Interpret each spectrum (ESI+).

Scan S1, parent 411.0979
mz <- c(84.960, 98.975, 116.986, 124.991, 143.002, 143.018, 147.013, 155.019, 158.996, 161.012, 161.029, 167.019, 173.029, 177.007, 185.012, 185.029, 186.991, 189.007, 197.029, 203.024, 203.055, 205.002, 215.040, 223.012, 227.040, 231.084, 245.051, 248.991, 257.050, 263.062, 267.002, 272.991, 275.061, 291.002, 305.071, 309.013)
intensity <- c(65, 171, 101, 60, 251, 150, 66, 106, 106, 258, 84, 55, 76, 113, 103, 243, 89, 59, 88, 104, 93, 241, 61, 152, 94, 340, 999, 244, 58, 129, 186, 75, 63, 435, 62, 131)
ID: Tentative formulas, best first: C19H18F3N2O3S+ (score 0.44, explains 95%). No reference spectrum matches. Retention 21 s.

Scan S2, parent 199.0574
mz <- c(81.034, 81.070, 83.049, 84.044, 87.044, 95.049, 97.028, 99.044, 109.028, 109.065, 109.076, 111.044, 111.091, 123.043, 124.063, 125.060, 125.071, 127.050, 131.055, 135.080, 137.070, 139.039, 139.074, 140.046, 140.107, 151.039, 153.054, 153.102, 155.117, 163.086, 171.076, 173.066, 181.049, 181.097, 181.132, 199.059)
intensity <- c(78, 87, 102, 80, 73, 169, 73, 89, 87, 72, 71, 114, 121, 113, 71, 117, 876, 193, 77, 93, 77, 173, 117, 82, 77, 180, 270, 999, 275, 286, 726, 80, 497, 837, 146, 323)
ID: Best ion formula, uncertain: C7H12NaO5+. Another ion of the same compound would help confirm this. Retention 27 s.

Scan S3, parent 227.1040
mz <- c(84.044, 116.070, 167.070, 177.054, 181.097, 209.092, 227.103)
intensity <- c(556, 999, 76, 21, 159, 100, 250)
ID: Losses from the precursor: H2O to 209.092. The ion is C13H16NaO2+. Another ion of the same compound would help confirm this. Some main peaks are unassigned, so the spectrum may be mixed. Retention 33 s.

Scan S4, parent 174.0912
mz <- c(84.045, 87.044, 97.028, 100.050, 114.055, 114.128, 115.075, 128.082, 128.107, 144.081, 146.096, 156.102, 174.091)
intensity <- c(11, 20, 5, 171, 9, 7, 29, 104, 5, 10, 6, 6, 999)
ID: Small ions: 144.081 C10H10N+. No formula scored well. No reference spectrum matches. Retention 45 s.

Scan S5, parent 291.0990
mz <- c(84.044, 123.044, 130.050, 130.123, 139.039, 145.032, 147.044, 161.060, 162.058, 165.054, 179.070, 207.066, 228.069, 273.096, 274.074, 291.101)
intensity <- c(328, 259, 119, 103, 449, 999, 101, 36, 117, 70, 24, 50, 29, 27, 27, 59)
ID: Small ions: 139.039 C7H7O3+, 130.123 C7H16NO+, 130.050 C5H8NO3+, 123.044 C7H7O2+, 84.044 C4H6NO+. Often a marker: 84.044 (glutamate or glutamine fragment); isomers are possible. No formula scored well. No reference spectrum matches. Retention 45 s.

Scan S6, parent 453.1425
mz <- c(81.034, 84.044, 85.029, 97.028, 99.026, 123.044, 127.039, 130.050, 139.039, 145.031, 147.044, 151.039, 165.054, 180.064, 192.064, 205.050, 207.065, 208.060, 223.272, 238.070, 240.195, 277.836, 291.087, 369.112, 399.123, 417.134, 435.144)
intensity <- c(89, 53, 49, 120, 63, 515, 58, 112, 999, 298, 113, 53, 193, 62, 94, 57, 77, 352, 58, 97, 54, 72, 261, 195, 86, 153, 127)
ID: Small ions: 139.039 C7H7O3+, 130.050 C5H8NO3+, 123.044 C7H7O2+, 97.028 C5H5O2+, 81.034 C5H5O+. No formula scored well. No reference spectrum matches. Retention 45 s.

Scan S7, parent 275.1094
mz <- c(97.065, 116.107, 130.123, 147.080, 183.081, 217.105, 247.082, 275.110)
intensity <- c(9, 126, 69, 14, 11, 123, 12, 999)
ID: Best ion formula, uncertain: C10H20NaO7+. A better scan would help confirm this. Retention 65 s.

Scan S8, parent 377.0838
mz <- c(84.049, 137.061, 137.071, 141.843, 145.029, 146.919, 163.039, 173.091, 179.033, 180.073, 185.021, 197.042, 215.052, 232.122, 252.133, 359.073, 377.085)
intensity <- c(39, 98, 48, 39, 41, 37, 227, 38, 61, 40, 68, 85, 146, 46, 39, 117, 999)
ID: Losses from the precursor: H2O to 359.073. Peaks explained: 215.052 C7H12NaO6+, 163.039 C9H7O3+. [M+Na]+ of C16H18O9; best candidate, uncertain: Chlorogenic Acid, O=C(C=Cc1ccc(O)c(O)c1)OC1CC(O)(C(=O)O)CC(O)C1O. Likely class: Organooxygen compounds. Retention 122 s.
Chance of each structure for C16H18O9 [M+Na]+: Chlorogenic Acid, O=C(C=Cc1ccc(O)c(O)c1)OC1CC(O)(C(=O)O)CC(O)C1O, p=50%; Cryptochlorogenic acid, O=C(C=Cc1ccc(O)c(O)c1)OC1C(O)CC(O)(C(=O)O)CC1O, p=8%; 1-Caffeoylquinic acid, O=C(C=Cc1ccc(O)c(O)c1)OC1(C(=O)O)CC(O)C(O)C(O)C1, p=7%; something else, p=35%

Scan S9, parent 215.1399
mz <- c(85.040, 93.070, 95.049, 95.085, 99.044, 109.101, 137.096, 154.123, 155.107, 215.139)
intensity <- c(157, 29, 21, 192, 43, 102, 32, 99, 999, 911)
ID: Peaks explained: 155.107 C9H15O2+, 95.085 C7H11+. Best ion formula, uncertain: C10H19N2O3+. Retention 133 s.

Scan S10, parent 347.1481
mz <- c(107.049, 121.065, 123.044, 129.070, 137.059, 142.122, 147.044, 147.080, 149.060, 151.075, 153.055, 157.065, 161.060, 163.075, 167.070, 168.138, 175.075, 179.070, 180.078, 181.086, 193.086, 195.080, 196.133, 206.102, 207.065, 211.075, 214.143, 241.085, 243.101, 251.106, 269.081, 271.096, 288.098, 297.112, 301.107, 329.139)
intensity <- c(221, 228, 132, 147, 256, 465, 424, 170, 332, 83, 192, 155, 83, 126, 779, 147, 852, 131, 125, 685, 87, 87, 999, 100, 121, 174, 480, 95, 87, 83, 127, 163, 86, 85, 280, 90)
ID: Losses from the precursor: C2H6O to 301.107. Peaks explained: 181.086 C10H13O3+, 175.075 C11H11O2+, 167.070 C9H11O3+. Ion C19H23O6+, likely [M+H]+ of C19H22O6; structure open. Retention 149 s.

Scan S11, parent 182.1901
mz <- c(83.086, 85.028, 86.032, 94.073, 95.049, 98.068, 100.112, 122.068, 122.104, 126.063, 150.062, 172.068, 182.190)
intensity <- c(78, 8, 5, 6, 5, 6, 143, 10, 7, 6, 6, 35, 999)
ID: The ion is C12H24N+. A better scan would help confirm this. Retention 171 s.

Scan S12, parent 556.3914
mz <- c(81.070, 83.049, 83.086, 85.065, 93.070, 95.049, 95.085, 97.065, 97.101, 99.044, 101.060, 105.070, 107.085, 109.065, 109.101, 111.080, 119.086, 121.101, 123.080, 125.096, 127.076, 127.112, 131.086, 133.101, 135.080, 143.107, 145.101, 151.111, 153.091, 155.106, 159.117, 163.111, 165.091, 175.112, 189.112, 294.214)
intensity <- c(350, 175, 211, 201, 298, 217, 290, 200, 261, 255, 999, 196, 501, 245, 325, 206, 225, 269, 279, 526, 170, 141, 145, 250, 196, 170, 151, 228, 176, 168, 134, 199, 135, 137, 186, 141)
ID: Small ions: 125.096 C8H13O+, 109.101 C8H13+, 107.085 C8H11+, 101.060 C5H9O2+, 81.070 C6H9+. Tentative formulas, best first: C34H55NO3P+ (score 0.14, explains 100%). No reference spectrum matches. Retention 302 s.

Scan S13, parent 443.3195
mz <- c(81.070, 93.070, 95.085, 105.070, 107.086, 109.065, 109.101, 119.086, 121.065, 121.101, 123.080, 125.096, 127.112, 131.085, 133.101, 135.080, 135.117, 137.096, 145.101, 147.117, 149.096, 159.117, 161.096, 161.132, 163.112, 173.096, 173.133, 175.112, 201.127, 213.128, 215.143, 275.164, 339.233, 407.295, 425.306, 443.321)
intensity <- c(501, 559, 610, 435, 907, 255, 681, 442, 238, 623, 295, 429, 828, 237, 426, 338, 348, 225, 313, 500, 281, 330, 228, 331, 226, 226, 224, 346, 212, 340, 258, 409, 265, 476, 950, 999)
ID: Small ions: 127.112 C8H15O+, 121.101 C9H13+, 109.101 C8H13+, 107.086 C8H11+, 95.085 C7H11+. No formula scored well. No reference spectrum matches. Retention 303 s.

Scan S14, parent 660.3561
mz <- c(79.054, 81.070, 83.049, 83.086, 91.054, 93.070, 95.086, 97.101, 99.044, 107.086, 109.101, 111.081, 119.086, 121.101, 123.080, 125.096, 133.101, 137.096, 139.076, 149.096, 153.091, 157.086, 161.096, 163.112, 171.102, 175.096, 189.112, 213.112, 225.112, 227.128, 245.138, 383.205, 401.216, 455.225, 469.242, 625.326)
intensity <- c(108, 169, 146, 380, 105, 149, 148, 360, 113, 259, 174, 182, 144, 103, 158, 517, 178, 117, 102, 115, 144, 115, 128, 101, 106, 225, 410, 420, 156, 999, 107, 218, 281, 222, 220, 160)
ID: Small ions: 125.096 C8H13O+, 111.081 C7H11O+, 107.086 C8H11+, 97.101 C7H13+, 83.086 C6H11+. No formula scored well. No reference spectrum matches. Retention 312 s.

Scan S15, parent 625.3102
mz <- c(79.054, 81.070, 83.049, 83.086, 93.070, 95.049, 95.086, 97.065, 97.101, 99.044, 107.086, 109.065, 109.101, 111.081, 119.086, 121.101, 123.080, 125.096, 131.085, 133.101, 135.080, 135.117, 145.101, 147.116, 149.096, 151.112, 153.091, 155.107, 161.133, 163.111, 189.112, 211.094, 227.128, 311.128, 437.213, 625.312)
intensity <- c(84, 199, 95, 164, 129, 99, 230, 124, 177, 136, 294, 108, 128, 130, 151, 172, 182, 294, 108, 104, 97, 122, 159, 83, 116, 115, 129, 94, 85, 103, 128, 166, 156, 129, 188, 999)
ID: Small ions: 125.096 C8H13O+, 123.080 C8H11O+, 107.086 C8H11+, 95.086 C7H11+, 81.070 C6H9+. No formula scored well. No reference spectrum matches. Retention 315 s.

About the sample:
Study organism: Homo sapiens
Instrument: Q Exactive
Run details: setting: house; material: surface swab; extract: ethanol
Title: Homechem LCMS data
